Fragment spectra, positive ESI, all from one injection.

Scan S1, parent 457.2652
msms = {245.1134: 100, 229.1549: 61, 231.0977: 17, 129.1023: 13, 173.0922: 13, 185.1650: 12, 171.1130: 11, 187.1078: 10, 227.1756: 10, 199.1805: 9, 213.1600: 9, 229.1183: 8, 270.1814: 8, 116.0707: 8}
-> Best ion formula, uncertain: C21H37N4O7+. Confidence 0.56. Retention time: 132 s.
Peak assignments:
- 116.0707 C5H10NO2+
- 129.1023 C6H13N2O+
- 171.1130 C8H15N2O2+
- 173.0922 C7H13N2O3+
- 185.1650 C10H21N2O+
- 187.1078 C8H15N2O3+
- 199.1805 C11H23N2O+
- 213.1600 C11H21N2O2+
- 227.1756 C12H23N2O2+
- 229.1183 C10H17N2O4+
- 229.1549 C11H21N2O3+
- 231.0977 C9H15N2O5+
- 245.1134 C10H17N2O5+
- 270.1814 C13H24N3O3+

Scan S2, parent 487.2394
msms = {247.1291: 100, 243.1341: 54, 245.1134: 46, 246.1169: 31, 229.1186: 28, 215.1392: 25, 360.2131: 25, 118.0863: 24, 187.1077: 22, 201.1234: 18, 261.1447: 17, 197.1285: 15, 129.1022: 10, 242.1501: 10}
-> Best ion formula, uncertain: C21H35N4O9+. Confidence 0.54. Retention time: 137 s.
Peak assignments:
- 118.0863 C5H12NO2+
- 129.1022 C6H13N2O+
- 187.1077 C8H15N2O3+
- 197.1285 C10H17N2O2+
- 201.1234 C9H17N2O3+
- 215.1392 C10H19N2O3+
- 229.1186 C10H17N2O4+
- 242.1501 C11H20N3O3+
- 243.1341 C11H19N2O4+
- 245.1134 C10H17N2O5+
- 247.1291 C10H19N2O5+
- 261.1447 C11H21N2O5+
- 360.2131 C16H30N3O6+

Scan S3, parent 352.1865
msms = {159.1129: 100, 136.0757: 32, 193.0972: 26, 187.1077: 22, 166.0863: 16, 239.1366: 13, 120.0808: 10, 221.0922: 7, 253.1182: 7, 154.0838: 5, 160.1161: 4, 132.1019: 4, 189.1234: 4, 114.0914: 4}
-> Likely formula C17H25N3O5 ([M+H]+, ion C17H26N3O5+). Confidence 0.96. Retention time: 137 s.
Peak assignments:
- 120.0808 C8H10N+
- 132.1019 C6H14NO2+
- 136.0757 C8H10NO+
- 159.1129 C7H15N2O2+
- 166.0863 C9H12NO2+
- 187.1077 C8H15N2O3+
- 193.0972 C10H13N2O2+
- 221.0922 C11H13N2O3+
- 253.1182 C12H17N2O4+
Structure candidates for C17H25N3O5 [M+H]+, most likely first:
- Ser-Val-Phe, CC(C)C(NC(=O)C(N)CO)C(=O)NC(Cc1ccccc1)C(=O)O: 0.24
- Val-Ser-Phe, CC(C)C(N)C(=O)NC(CO)C(=O)NC(Cc1ccccc1)C(=O)O: 0.04
- other: 0.72

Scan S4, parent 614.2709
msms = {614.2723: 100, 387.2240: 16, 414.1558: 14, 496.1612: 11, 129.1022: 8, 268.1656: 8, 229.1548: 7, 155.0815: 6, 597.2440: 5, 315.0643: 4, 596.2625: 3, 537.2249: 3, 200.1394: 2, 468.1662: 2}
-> Precursor loses NH3 to 597.2440. Candidate ion formulas, none certain: C31H40N3O10+ (score 0.80, explains 97%). Top candidate: [M+H]+ of C31H39N3O10. Assuming C31H40N3O10+: assigned ions: 597.2440 C31H37N2O10+, 596.2625 C31H38N3O9+, 537.2249 C29H33N2O8+, 496.1612 C26H26NO9+, 468.1662 C25H26NO8+, 414.1558 C22H24NO7+, 268.1656 C13H22N3O3+, 229.1548 C11H21N2O3+, 200.1394 C9H18N3O2+, 155.0815 C7H11N2O2+, 129.1022 C6H13N2O+. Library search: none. Retention time: 139 s.

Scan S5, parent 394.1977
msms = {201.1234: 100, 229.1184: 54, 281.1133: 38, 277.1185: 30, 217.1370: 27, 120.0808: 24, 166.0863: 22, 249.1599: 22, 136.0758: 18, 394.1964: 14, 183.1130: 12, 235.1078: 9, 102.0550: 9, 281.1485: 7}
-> [M+H]+ of C19H27N3O6; probably Glu-Val-Phe, CC(C)C(NC(=O)C(N)CCC(=O)O)C(=O)NC(Cc1ccccc1)C(=O)O or a near isomer. Confidence 0.89. Retention time: 143 s.
Peak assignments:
- 102.0550 C4H8NO2+
- 120.0808 C8H10N+
- 136.0758 C8H10NO+
- 166.0863 C9H12NO2+
- 183.1130 C9H15N2O2+
- 201.1234 C9H17N2O3+
- 229.1184 C10H17N2O4+
- 235.1078 C12H15N2O3+
- 249.1599 C14H21N2O2+
- 277.1185 C14H17N2O4+
- 281.1133 C13H17N2O5+
- 394.1964 C19H28N3O6+ (precursor)

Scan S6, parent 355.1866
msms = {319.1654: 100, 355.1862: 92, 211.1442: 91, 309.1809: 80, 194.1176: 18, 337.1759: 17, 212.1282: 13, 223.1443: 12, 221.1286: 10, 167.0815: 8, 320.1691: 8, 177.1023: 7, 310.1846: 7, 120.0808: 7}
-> [M+H]+ of C17H26N2O6; a weak lead is CC(C)CC1C(=O)N2CCCC2C2(O)OC(C(=O)O)(C(C)C)C(=O)N12 or something close to it. Confidence 0.50. Retention time: 144 s.
Peak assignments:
- 120.0808 C8H10N+
- 167.0815 C8H11N2O2+
- 177.1023 C10H13N2O+
- 194.1176 C11H16NO2+
- 211.1442 C11H19N2O2+
- 212.1282 C11H18NO3+
- 221.1286 C12H17N2O2+
- 223.1443 C12H19N2O2+
- 309.1809 C16H25N2O4+
- 319.1654 C17H23N2O4+
- 337.1759 C17H25N2O5+
- 355.1862 C17H27N2O6+ (precursor)
Structure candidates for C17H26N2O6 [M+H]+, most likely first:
- CC(C)CC1C(=O)N2CCCC2C2(O)OC(C(=O)O)(C(C)C)C(=O)N12: 0.27
- other: 0.73

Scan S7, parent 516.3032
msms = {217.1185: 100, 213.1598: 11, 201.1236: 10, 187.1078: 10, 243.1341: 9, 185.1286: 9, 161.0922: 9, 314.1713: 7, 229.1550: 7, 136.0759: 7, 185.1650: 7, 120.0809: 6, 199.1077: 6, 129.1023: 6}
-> Best ion formula, uncertain: C23H42N5O8+. Confidence 0.54. Retention time: 144 s.
Peak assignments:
- 120.0809 C8H10N+
- 129.1023 C6H13N2O+
- 136.0759 C8H10NO+
- 161.0922 C6H13N2O3+
- 185.1286 C9H17N2O2+
- 185.1650 C10H21N2O+
- 187.1078 C8H15N2O3+
- 199.1077 C9H15N2O3+
- 201.1236 C9H17N2O3+
- 213.1598 C11H21N2O2+
- 217.1185 C9H17N2O4+
- 229.1550 C11H21N2O3+
- 243.1341 C11H19N2O4+
- 314.1713 C14H24N3O5+

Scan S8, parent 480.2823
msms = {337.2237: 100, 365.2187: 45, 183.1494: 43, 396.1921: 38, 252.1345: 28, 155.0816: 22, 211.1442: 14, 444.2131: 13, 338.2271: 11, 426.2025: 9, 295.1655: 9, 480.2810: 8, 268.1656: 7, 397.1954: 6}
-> [M+H]+ of C23H37N5O6; a weak lead is CCC(C)C(NC(=O)C1CCCN1C(=O)CNC(=O)C1CCCN1)C(=O)N1CCCC1C(=O)O or something close to it. Confidence 0.52. Retention time: 145 s.
Peak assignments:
- 155.0816 C7H11N2O2+
- 183.1494 C10H19N2O+
- 211.1442 C11H19N2O2+
- 252.1345 C12H18N3O3+
- 268.1656 C13H22N3O3+
- 295.1655 C15H23N2O4+
- 337.2237 C17H29N4O3+
- 365.2187 C18H29N4O4+
- 480.2810 C23H38N5O6+ (precursor)
Structure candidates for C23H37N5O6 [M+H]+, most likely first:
- CCC(C)C(NC(=O)C1CCCN1C(=O)CNC(=O)C1CCCN1)C(=O)N1CCCC1C(=O)O: 0.41
- CC(C)CC(NC(=O)C1CCCN1C(=O)CNC(=O)C1CCCN1)C(=O)N1CCCC1C(=O)O (in silico): 0.04
- other: 0.55

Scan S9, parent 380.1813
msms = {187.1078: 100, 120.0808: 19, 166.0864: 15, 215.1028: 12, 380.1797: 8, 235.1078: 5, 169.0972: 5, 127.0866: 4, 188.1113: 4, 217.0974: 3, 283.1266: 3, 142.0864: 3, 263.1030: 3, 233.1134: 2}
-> [M+H]+ of C18H25N3O6; probably Asp-Val-Phe, CC(C)C(NC(=O)C(N)CC(=O)O)C(=O)NC(Cc1ccccc1)C(=O)O or a near isomer. Confidence 0.71. Retention time: 146 s.
Peak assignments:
- 120.0808 C8H10N+
- 127.0866 C6H11N2O+
- 166.0864 C9H12NO2+
- 169.0972 C8H13N2O2+
- 187.1078 C8H15N2O3+
- 215.1028 C9H15N2O4+
- 235.1078 C12H15N2O3+
- 380.1797 C18H26N3O6+ (precursor)
Structure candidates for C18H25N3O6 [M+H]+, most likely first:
- Asp-Val-Phe, CC(C)C(NC(=O)C(N)CC(=O)O)C(=O)NC(Cc1ccccc1)C(=O)O: 0.71
- other: 0.29

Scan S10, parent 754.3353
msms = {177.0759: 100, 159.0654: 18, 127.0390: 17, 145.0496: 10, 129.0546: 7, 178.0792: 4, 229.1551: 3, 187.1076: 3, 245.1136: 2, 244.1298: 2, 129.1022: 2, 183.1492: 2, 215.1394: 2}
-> Likely formula C29H52O21 ([M+NH4]+, ion C29H56NO21+). Class: Organooxygen compounds. Confidence 0.79. Retention time: 147 s.
Peak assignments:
- 127.0390 C6H7O3+
- 129.0546 C6H9O3+
- 145.0496 C6H9O4+
- 159.0654 C7H11O4+
- 177.0759 C7H13O5+
Structure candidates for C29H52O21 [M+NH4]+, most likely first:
- COC1C(CO)OC(OCC2OC(OC3C(CO)OC(C)C(O)C3O)C(O)C(O)C2OC2OC(CO)C(OC)C(O)C2OCCO)C(O)C1O: 0.43
- CCOC1C(CO)OC(OC2C(COC3OC(CO)C(OC4OC(CO)C(OCC)C(O)C4O)C(O)C3O)OC(OC)C(O)C2O)C(O)C1O: 0.10
- COC1OC(CO)C(OC2OC(CO)C(OC3OC(CO)C(OC4OC(CO)C(O)C(OC)C4O)C(OC)C3O)C(OC)C2O)C(OC)C1O (in silico): 0.05
- other: 0.42

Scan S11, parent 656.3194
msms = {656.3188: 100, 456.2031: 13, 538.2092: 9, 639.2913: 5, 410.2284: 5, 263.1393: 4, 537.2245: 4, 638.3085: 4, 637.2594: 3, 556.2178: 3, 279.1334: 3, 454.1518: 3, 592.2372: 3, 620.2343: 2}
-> Precursor loses NH3 to 639.2913, H2O to 638.3085. Candidate ion formulas, none certain: C34H46N3O10+ (score 0.22, explains 79%); C35H50N3O5S2+ (score 0.15, explains 83%). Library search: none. Retention time: 147 s.

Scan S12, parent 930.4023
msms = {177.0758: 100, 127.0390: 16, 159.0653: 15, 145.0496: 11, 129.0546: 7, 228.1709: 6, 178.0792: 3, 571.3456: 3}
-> Small ions: 159.0653 C7H11O4+, 145.0496 C6H9O4+, 129.0546 C6H9O3+, 127.0390 C6H7O3+. No confident formula. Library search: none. Retention time: 153 s.

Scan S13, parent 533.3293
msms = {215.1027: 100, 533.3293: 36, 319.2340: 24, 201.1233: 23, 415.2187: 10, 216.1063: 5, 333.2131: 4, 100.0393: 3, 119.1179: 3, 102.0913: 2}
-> Likely formula C23H44N6O8 ([M+H]+, ion C23H45N6O8+). Confidence 1.00. Retention time: 156 s.
Peak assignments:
- 201.1233 C9H17N2O3+
- 215.1027 C9H15N2O4+
- 319.2340 C14H31N4O4+
- 333.2131 C14H29N4O5+
- 415.2187 C18H31N4O7+
- 533.3293 C23H45N6O8+ (precursor)
Structure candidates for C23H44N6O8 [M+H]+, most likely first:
- NCCCCCN(O)C(=O)CCC(=O)NCCCCCN(O)C(=O)CCC(=O)NCCCCC[N+](=O)[O-]: 0.30
- NCCCCCN(O)C(=O)CCC(O)=NCCCCCN(O)C(=O)CCC(O)=NCCCCN(O)C=O (in silico): 0.04
- other: 0.66

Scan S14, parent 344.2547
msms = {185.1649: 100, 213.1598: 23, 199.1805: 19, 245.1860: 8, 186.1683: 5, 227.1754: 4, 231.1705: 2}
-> [M+H]+ of C17H33N3O4; a weak lead is Ile-Val-Leu, CCC(C)C(N)C(=O)NC(C(=O)NC(CC(C)C)C(=O)O)C(C)C or something close to it. Confidence 0.50. Retention time: 156 s.
Peak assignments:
- 185.1649 C10H21N2O+
- 199.1805 C11H23N2O+
- 213.1598 C11H21N2O2+
- 227.1754 C12H23N2O2+
- 245.1860 C12H25N2O3+

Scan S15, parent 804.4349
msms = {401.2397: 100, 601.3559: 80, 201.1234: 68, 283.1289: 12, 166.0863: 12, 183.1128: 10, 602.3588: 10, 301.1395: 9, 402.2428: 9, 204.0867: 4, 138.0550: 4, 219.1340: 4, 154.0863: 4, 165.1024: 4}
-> Likely formula C35H61N7O14 ([M+H]+, ion C35H62N7O14+). Confidence 0.82. Retention time: 157 s.
Peak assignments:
- 138.0550 C7H8NO2+
- 166.0863 C9H12NO2+
- 183.1128 C9H15N2O2+
- 201.1234 C9H17N2O3+
- 204.0867 C8H14NO5+
- 219.1340 C9H19N2O4+
- 283.1289 C13H19N2O5+
- 301.1395 C13H21N2O6+
- 601.3559 C27H49N6O9+
Structure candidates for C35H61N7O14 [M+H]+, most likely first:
- CC(=O)NC1C(ON2CCCCCNC(=O)CCC(=O)N(O)CCCCCNC(=O)CCC(=O)N(O)CCCCCNC(=O)CCC2=O)OC(CO)C(O)C1O (in silico): 0.12
- other: 0.88

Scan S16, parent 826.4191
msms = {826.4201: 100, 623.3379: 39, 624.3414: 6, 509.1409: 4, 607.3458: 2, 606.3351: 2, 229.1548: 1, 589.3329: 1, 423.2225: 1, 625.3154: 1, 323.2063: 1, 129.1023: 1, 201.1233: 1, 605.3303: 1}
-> Likely formula C35H61N7O14 ([M+Na]+, ion C35H61N7NaO14+). Another ion of the same compound would help confirm this. Confidence 0.73. Retention time: 158 s.
Peak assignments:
- 623.3379 C27H48N6NaO9+
- 826.4201 C35H61N7NaO14+ (precursor)

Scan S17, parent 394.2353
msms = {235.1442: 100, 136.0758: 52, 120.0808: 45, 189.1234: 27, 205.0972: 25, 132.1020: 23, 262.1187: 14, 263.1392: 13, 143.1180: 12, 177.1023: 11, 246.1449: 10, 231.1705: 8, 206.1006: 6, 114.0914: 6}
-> [M+H]+ of C20H31N3O5; a weak lead is Tyr-Val-Ile, CCC(C)C(NC(=O)C(NC(=O)C(N)Cc1ccc(O)cc1)C(C)C)C(=O)O or something close to it. Confidence 0.51. Retention time: 159 s.
Peak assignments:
- 114.0914 C6H12NO+
- 120.0808 C8H10N+
- 132.1020 C6H14NO2+
- 136.0758 C8H10NO+
- 143.1180 C7H15N2O+
- 177.1023 C10H13N2O+
- 189.1234 C8H17N2O3+
- 205.0972 C11H13N2O2+
- 231.1705 C11H23N2O3+
- 235.1442 C13H19N2O2+
- 246.1449 C10H20N3O4+
- 262.1187 C13H16N3O3+
- 263.1392 C14H19N2O3+
Structure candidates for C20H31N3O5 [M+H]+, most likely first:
- Tyr-Val-Leu, CC(C)CC(NC(=O)C(NC(=O)C(N)Cc1ccc(O)cc1)C(C)C)C(=O)O: 0.11
- Tyr-Val-Ile, CCC(C)C(NC(=O)C(NC(=O)C(N)Cc1ccc(O)cc1)C(C)C)C(=O)O: 0.07
- other: 0.82

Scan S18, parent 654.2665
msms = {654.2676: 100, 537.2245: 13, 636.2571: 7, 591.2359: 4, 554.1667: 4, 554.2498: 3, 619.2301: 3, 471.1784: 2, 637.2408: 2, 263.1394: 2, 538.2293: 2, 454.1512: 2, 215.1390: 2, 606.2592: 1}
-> Precursor loses NH3 to 637.2408, H2O to 636.2571, H2O + NH3 to 619.2301. Candidate ion formulas, none certain: C33H40N3O11+ (score 0.48, explains 97%); C34H44N3O6S2+ (score 0.18, explains 100%). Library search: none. Retention time: 159 s.

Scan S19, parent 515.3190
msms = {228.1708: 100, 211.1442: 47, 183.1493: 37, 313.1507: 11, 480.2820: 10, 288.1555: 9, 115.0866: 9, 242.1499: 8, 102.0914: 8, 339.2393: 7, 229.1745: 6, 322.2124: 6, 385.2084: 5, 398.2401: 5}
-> Likely formula C23H42N6O7 ([M+H]+, ion C23H43N6O7+). Confidence 0.82. Retention time: 160 s.
Peak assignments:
- 102.0914 C5H12NO+
- 115.0866 C5H11N2O+
- 183.1493 C10H19N2O+
- 211.1442 C11H19N2O2+
- 228.1708 C11H22N3O2+
- 242.1499 C11H20N3O3+
- 288.1555 C12H22N3O5+
- 313.1507 C13H21N4O5+
- 322.2124 C17H28N3O3+
- 339.2393 C17H31N4O3+
- 385.2084 C17H29N4O6+
- 398.2401 C18H32N5O5+
- 480.2820 C23H38N5O6+

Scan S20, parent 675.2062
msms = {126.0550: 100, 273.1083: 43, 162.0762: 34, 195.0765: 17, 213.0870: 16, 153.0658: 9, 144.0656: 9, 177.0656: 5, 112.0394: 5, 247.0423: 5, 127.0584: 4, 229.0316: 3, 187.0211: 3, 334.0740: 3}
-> Small ions: 162.0762 C6H12NO4+, 153.0658 C7H9N2O2+, 144.0656 C6H10NO3+, 126.0550 C6H8NO2+. No confident formula. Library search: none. Retention time: 161 s.

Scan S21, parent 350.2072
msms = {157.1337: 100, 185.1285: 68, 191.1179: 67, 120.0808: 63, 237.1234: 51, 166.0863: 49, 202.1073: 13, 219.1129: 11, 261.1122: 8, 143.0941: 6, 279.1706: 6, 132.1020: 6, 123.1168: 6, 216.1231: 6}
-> [M+H]+ of C18H27N3O4; a weak lead is Ala-Leu-Phe, CC(C)CC(NC(=O)C(C)N)C(=O)NC(Cc1ccccc1)C(=O)O or something close to it. Confidence 0.51. Retention time: 164 s.
Peak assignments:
- 120.0808 C8H10N+
- 123.1168 C9H15+
- 132.1020 C6H14NO2+
- 157.1337 C8H17N2O+
- 166.0863 C9H12NO2+
- 185.1285 C9H17N2O2+
- 191.1179 C11H15N2O+
- 202.1073 C9H16NO4+
- 216.1231 C10H18NO4+
- 219.1129 C12H15N2O2+
- 237.1234 C12H17N2O3+
- 261.1122 C15H17O4+
- 279.1706 C15H23N2O3+

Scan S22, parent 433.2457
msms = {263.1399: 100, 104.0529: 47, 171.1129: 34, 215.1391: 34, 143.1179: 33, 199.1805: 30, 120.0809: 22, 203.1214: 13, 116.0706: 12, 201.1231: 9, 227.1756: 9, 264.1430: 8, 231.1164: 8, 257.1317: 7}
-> Small ions: 171.1129 C8H15N2O2+, 143.1179 C7H15N2O+, 120.0809 C8H10N+, 116.0706 C5H10NO2+. Commonly read as 120.0809 (phenylalanine immonium), though other structures fit. No confident formula. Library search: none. Retention time: 164 s.

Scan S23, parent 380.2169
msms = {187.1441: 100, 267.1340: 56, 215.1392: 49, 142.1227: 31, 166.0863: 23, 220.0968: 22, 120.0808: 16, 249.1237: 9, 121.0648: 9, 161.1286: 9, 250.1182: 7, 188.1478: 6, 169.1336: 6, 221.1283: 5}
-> [M+H]+ of C19H29N3O5; a weak lead is Leu-Thr-Phe, CC(C)CC(N)C(=O)NC(C(=O)NC(Cc1ccccc1)C(=O)O)C(C)O or something close to it. Confidence 0.51. Retention time: 166 s.
Peak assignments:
- 120.0808 C8H10N+
- 121.0648 C8H9O+
- 142.1227 C8H16NO+
- 161.1286 C7H17N2O2+
- 166.0863 C9H12NO2+
- 169.1336 C9H17N2O+
- 187.1441 C9H19N2O2+
- 215.1392 C10H19N2O3+
- 220.0968 C12H14NO3+
- 221.1283 C12H17N2O2+
- 249.1237 C13H17N2O3+
- 250.1182 C12H16N3O3+
- 267.1340 C13H19N2O4+

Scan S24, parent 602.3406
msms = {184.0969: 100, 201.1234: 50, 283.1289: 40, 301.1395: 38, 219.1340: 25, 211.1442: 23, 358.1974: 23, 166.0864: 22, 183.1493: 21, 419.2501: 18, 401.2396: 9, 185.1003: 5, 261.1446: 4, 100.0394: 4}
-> [M+H]+ of C27H47N5O10; a weak lead is O=C1CCC(=O)N(O)CCCCCNC(=O)CCC(=O)N(O)CCCCCOC(=O)CCC(=O)N(O)CCCCCN1 or something close to it. Confidence 0.51. Retention time: 167 s.
Peak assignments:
- 166.0864 C9H12NO2+
- 183.1493 C10H19N2O+
- 184.0969 C9H14NO3+
- 201.1234 C9H17N2O3+
- 211.1442 C11H19N2O2+
- 219.1340 C9H19N2O4+
- 261.1446 C11H21N2O5+
- 283.1289 C13H19N2O5+
- 301.1395 C13H21N2O6+
- 358.1974 C16H28N3O6+
- 419.2501 C18H35N4O7+
Structure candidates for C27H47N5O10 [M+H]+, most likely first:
- O=C1CCC(=O)N(O)CCCCCNC(=O)CCC(=O)N(O)CCCCCOC(=O)CCC(=O)N(O)CCCCCN1: 0.28
- other: 0.72

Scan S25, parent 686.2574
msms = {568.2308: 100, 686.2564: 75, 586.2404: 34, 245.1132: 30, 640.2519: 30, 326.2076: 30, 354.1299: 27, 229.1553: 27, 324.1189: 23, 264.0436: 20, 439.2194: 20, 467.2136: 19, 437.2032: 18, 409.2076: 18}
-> Precursor loses CH2O2 to 640.2519. No confident formula. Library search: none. Retention time: 169 s.

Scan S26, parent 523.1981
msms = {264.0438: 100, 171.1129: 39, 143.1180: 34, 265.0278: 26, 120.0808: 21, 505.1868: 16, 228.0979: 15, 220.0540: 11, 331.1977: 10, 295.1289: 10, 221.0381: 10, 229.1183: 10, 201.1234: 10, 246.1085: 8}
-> Precursor loses H2O to 505.1868. Small ions: 171.1129 C8H15N2O2+, 143.1180 C7H15N2O+, 120.0808 C8H10N+. Commonly read as 120.0808 (phenylalanine immonium), though other structures fit. Candidate ion formulas, none certain: C22H31N6O7S+ (score 0.09, explains 100%). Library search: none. Retention time: 169 s.

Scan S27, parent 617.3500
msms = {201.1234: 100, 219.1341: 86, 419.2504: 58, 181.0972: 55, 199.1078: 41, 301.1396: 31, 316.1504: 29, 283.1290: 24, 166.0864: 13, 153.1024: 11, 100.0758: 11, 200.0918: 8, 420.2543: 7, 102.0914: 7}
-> [M+H]+ of C27H48N6O10; a weak lead is O=C1CCC(=O)N(O)CCCCCNC(=O)CCC(=O)N(O)CCCCCN(O)C(=O)CCC(=O)N(O)CCCCCN1 or something close to it. Confidence 0.52. Retention time: 172 s.
Peak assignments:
- 100.0758 C5H10NO+
- 102.0914 C5H12NO+
- 153.1024 C8H13N2O+
- 166.0864 C9H12NO2+
- 181.0972 C9H13N2O2+
- 199.1078 C9H15N2O3+
- 200.0918 C9H14NO4+
- 201.1234 C9H17N2O3+
- 219.1341 C9H19N2O4+
- 283.1290 C13H19N2O5+
- 301.1396 C13H21N2O6+
- 316.1504 C13H22N3O6+
- 419.2504 C18H35N4O7+

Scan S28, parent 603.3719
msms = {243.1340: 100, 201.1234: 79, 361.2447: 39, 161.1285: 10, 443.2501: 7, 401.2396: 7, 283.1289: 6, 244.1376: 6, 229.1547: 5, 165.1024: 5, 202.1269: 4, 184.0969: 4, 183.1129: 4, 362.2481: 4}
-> [M+H]+ of C27H50N6O9; probably CC(=O)NCCCCCN(O)C(=O)CCC(=O)NCCCCCN(O)C(=O)CCC(=O)NCCCCCN(O)C(C)=O or a near isomer. Class: Fatty Acyls. Confidence 0.73. Retention time: 172 s.
Peak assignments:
- 161.1285 C7H17N2O2+
- 165.1024 C9H13N2O+
- 184.0969 C9H14NO3+
- 201.1234 C9H17N2O3+
- 229.1547 C11H21N2O3+
- 243.1340 C11H19N2O4+
- 283.1289 C13H19N2O5+
- 361.2447 C16H33N4O5+
- 401.2396 C18H33N4O6+
- 443.2501 C20H35N4O7+
Structure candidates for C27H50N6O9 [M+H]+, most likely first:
- CC(=O)NCCCCCN(O)C(=O)CCC(=O)NCCCCCN(O)C(=O)CCC(=O)NCCCCCN(O)C(C)=O: 0.19
- other: 0.81

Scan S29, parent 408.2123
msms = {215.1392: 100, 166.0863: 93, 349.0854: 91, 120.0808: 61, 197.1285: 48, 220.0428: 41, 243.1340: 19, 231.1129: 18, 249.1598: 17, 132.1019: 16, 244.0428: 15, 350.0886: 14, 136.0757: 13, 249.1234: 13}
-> [M+H]+ of C20H29N3O6; a weak lead is Glu-Leu-Phe, CC(C)CC(NC(=O)C(N)CCC(=O)O)C(=O)NC(Cc1ccccc1)C(=O)O or something close to it. Confidence 0.52. Retention time: 173 s.
Peak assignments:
- 120.0808 C8H10N+
- 132.1019 C6H14NO2+
- 136.0757 C8H10NO+
- 166.0863 C9H12NO2+
- 197.1285 C10H17N2O2+
- 215.1392 C10H19N2O3+
- 231.1129 C13H15N2O2+
- 243.1340 C11H19N2O4+
- 249.1234 C13H17N2O3+
- 249.1598 C14H21N2O2+
Structure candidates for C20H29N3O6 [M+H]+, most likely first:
- Glu-Leu-Phe, CC(C)CC(NC(=O)C(N)CCC(=O)O)C(=O)NC(Cc1ccccc1)C(=O)O: 0.27
- other: 0.73

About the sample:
Instrument: Q Exactive
Sample metadata: method: C18 reversed phase, positive mode DDA, Q Exactive; run type: pooled QC
Study: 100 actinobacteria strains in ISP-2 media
